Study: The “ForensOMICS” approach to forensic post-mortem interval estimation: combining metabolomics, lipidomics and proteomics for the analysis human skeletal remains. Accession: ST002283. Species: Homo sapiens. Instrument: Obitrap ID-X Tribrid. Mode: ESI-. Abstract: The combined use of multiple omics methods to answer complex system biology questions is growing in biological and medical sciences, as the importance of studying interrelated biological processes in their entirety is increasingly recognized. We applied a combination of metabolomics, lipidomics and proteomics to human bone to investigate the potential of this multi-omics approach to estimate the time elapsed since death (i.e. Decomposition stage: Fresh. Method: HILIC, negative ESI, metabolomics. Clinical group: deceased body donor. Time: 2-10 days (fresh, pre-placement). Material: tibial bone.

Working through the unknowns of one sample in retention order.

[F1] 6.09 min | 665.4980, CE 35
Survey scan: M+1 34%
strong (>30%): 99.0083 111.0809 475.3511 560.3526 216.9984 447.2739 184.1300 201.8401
Ion formula probably C39H69O8-. Another ion of the same compound would help confirm this.
Peak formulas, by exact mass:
  99.0083 C4H3O3-
  111.0809 C7H11O-
  216.9984 C7H5O8-

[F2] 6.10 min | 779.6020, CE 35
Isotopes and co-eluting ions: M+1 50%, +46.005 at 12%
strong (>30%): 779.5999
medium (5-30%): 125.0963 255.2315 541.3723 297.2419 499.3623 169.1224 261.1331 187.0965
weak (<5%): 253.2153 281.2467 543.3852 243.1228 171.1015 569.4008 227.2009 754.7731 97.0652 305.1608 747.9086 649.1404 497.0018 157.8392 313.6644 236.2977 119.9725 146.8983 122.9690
Ion formula probably C46H83O9-.
Peak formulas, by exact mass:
  97.0652 C6H9O-
  125.0963 C8H13O-
  169.1224 C10H17O2-
  171.1015 C9H15O3-
  187.0965 C9H15O4-
  227.2009 C14H27O2-
  243.1228 C12H19O5-
  253.2153 C16H29O2-
  255.2315 C16H31O2-
  261.1331 C12H21O6-
  281.2467 C18H33O2-
  297.2419 C18H33O3-
  305.1608 C14H25O7-
  499.3623 C28H51O7-
  541.3723 C30H53O8-
  543.3852 C30H55O8-
  569.4008 C32H57O8-
  779.5999 precursor

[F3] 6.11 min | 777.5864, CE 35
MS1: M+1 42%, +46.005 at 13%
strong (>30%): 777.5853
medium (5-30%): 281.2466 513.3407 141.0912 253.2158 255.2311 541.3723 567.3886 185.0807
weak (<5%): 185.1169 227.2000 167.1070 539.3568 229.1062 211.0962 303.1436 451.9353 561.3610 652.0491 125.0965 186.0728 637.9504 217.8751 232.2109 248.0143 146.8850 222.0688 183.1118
Ion formula probably C46H81O9-.
Peak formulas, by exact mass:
  125.0965 C8H13O-
  141.0912 C8H13O2-
  167.1070 C10H15O2-
  185.0807 C9H13O4-
  185.1169 C10H17O3-
  211.0962 C11H15O4-
  227.2000 C14H27O2-
  229.1062 C11H17O5-
  253.2158 C16H29O2-
  255.2311 C16H31O2-
  281.2466 C18H33O2-
  303.1436 C14H23O7-
  513.3407 C28H49O8-
  539.3568 C30H51O8-
  541.3723 C30H53O8-
  567.3886 C32H55O8-
  777.5853 precursor

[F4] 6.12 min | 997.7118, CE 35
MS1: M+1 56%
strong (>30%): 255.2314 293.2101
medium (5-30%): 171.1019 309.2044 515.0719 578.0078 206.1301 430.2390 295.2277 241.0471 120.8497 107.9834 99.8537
Ion formula probably C56H100O12P-. The selected precursor is its M+2 isotope peak.

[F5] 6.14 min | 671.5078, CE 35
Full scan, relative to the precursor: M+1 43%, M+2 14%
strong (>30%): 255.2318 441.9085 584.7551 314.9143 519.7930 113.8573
Reads as inorganic or metal-containing ion.

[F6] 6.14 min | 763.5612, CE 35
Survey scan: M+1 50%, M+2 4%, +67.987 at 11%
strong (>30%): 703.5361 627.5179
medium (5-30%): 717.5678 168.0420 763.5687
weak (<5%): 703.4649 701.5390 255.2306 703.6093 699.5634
Likely the lipid SM 34:1;O3 (C39H79N2O7P, [M+HCOO]-). A better scan would help confirm this.
Peak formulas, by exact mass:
  168.0420 C4H11NO4P-
  703.5361 C38H76N2O7P- loss of C2H4O2

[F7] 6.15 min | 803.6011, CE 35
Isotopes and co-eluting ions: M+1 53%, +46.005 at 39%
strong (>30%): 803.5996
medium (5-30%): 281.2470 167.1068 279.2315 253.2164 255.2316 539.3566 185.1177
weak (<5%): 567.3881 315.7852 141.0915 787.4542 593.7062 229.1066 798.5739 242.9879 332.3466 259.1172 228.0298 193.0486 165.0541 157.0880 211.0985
Ion formula probably C48H83O9-.
Peak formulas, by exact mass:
  141.0915 C8H13O2-
  165.0541 C9H9O3-
  167.1068 C10H15O2-
  185.1177 C10H17O3-
  193.0486 C10H9O4-
  211.0985 C11H15O4-
  229.1066 C11H17O5-
  253.2164 C16H29O2-
  255.2316 C16H31O2-
  259.1172 C12H19O6-
  279.2315 C18H31O2-
  281.2470 C18H33O2-
  539.3566 C30H51O8-
  567.3881 C32H55O8-
  803.5996 precursor

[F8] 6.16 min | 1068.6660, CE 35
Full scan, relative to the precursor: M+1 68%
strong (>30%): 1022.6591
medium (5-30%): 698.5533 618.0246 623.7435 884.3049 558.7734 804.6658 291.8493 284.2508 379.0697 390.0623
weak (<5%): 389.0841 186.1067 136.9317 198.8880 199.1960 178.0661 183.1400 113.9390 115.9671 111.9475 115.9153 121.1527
Ion formula probably C53H98NO20-. A better scan would help confirm this.
Peak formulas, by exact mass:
  178.0661 C13H8N-
  183.1400 C11H19O2-
  379.0697 C10H19O15-
  390.0623 C21H12NO7-
  698.5533 C40H76NO8-
  804.6658 C49H90NO7-
  1022.6591 C52H96NO18- loss of CH2O2

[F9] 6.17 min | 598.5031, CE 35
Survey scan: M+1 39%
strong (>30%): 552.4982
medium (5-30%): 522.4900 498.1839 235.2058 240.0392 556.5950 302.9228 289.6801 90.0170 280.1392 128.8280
Ion formula probably C35H68NO6-.
Peak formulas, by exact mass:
  235.2058 C16H27O-
  522.4900 C33H64NO3- loss of C2H4O3
  552.4982 C34H66NO4- loss of CH2O2

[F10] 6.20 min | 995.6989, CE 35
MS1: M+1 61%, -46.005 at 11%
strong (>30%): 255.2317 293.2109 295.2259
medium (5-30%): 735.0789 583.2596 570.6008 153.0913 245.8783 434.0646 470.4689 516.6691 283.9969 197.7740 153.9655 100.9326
Ion formula probably C56H100O12P-. A better scan would help confirm this.
Peak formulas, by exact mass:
  153.0913 C9H13O2-
  255.2317 C16H31O2-
  293.2109 C18H29O3-
  295.2259 C18H31O3-

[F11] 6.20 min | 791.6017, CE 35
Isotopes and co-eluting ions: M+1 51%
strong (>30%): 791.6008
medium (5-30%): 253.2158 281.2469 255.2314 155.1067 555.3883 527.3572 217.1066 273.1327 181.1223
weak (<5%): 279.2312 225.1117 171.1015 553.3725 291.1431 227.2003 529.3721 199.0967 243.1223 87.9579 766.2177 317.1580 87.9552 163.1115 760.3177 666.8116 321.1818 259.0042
Ion formula probably C47H83O9-.
Peak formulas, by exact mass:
  155.1067 C9H15O2-
  163.1115 C11H15O-
  171.1015 C9H15O3-
  181.1223 C11H17O2-
  199.0967 C10H15O4-
  217.1066 C10H17O5-
  225.1117 C12H17O4-
  227.2003 C14H27O2-
  243.1223 C12H19O5-
  253.2158 C16H29O2-
  255.2314 C16H31O2-
  273.1327 C13H21O6-
  279.2312 C18H31O2-
  281.2469 C18H33O2-
  291.1431 C13H23O7-
  317.1580 C15H25O7-
  321.1818 C22H25O2-
  527.3572 C29H51O8-
  529.3721 C29H53O8-
  553.3725 C31H53O8-
  555.3883 C31H55O8-
  791.6008 precursor

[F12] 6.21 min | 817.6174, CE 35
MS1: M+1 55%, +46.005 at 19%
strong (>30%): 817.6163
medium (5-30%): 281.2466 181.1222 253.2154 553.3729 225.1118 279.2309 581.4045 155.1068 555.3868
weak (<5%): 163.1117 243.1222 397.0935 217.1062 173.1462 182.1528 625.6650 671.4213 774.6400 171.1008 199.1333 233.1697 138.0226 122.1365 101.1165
Ion formula probably C49H85O9-.
Peak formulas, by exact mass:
  155.1068 C9H15O2-
  163.1117 C11H15O-
  171.1008 C9H15O3-
  181.1222 C11H17O2-
  199.1333 C11H19O3-
  217.1062 C10H17O5-
  225.1118 C12H17O4-
  243.1222 C12H19O5-
  253.2154 C16H29O2-
  279.2309 C18H31O2-
  281.2466 C18H33O2-
  553.3729 C31H53O8-
  555.3868 C31H55O8-
  581.4045 C33H57O8-
  817.6163 precursor

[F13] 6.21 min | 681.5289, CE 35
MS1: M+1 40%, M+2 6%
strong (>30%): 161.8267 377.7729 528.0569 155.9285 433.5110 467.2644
Reads as inorganic or metal-containing ion.

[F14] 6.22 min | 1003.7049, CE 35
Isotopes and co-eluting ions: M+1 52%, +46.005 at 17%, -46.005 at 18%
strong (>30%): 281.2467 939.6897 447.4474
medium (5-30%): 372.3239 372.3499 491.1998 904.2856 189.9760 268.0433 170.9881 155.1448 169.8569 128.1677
Mass differences fit CH2O2 + H2O to 939.6897. No formula scored well. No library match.

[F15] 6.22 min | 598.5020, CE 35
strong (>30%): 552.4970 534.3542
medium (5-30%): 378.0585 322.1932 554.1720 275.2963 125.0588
Ion formula probably C35H68NO6-.
